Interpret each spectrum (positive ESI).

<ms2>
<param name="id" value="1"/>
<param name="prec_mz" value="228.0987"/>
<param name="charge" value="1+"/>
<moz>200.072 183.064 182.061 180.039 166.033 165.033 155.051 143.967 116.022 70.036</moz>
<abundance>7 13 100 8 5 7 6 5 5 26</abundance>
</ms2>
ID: Tentative composition C14H14NO2+. This scan alone may not settle the call. Retention time: 1.5 min.

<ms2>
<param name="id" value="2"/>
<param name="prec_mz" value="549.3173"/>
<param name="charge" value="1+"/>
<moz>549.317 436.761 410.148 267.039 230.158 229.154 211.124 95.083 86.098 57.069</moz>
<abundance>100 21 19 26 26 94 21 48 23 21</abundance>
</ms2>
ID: Fragments with one fitting formula: 57.069 C4H9+. Retention time: 1.9 min.

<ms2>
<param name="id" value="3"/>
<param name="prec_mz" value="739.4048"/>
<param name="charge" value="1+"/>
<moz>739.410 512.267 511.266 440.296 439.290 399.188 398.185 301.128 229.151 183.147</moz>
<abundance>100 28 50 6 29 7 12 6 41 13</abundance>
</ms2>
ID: Tentative composition C37H55N8O8+. This scan alone may not settle the call. Confidence 0.66. Retention time: 1.8 min.

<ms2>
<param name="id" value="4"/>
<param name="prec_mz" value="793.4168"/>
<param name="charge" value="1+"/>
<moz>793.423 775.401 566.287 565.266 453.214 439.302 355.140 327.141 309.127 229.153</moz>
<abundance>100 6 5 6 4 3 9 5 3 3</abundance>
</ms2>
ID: Neutral losses: H2O to 775.401. Retention time: 1.8 min.

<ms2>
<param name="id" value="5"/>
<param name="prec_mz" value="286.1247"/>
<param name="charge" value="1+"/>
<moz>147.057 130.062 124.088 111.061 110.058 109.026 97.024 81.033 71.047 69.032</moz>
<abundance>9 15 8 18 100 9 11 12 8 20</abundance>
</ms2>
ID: Composition C13H20NO6+; not identified further. This scan alone may not settle the call. Retention time: 0.5 min.

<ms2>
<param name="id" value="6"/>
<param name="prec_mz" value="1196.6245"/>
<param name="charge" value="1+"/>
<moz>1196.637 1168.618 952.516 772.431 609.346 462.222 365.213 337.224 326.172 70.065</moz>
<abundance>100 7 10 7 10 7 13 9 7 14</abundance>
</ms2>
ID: Fragments with one fitting formula: 70.065 C4H8N+. Commonly read as 70.065 (proline immonium), though other structures fit. Retention time: 1.8 min.

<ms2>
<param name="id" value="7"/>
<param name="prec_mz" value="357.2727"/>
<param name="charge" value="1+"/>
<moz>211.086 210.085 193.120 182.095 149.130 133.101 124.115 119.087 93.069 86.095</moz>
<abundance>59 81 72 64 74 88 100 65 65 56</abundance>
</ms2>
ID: Fragments with one fitting formula: 133.101 C10H13+, 86.095 C5H12N+. Commonly read as 86.095 (leucine or isoleucine immonium), though other structures fit. Retention time: 2.0 min.

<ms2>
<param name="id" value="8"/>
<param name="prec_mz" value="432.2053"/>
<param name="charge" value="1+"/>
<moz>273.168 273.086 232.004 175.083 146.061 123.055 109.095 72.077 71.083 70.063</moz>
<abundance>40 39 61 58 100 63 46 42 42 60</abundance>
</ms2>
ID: Fragments with one fitting formula: 70.063 C4H8N+. Commonly read as 70.063 (proline immonium), though other structures fit. Retention time: 1.6 min.

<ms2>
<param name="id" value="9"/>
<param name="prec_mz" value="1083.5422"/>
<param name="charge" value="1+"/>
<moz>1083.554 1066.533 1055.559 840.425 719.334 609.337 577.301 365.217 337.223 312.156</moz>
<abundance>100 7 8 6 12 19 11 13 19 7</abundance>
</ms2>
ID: No confident match or formula. Retention time: 1.6 min.

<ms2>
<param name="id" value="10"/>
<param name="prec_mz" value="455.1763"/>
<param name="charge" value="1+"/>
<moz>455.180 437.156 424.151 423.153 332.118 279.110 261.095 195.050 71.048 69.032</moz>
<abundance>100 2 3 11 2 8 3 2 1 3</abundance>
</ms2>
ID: Neutral losses: CH4O to 423.153. Retention time: 1.2 min.

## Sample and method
Organism or sample type: Antarctic bacteria
Acquired on: Agilent QTOF
Sample metadata: medium: SBD; treatment: sodium nitroprusside (SNP)
Study: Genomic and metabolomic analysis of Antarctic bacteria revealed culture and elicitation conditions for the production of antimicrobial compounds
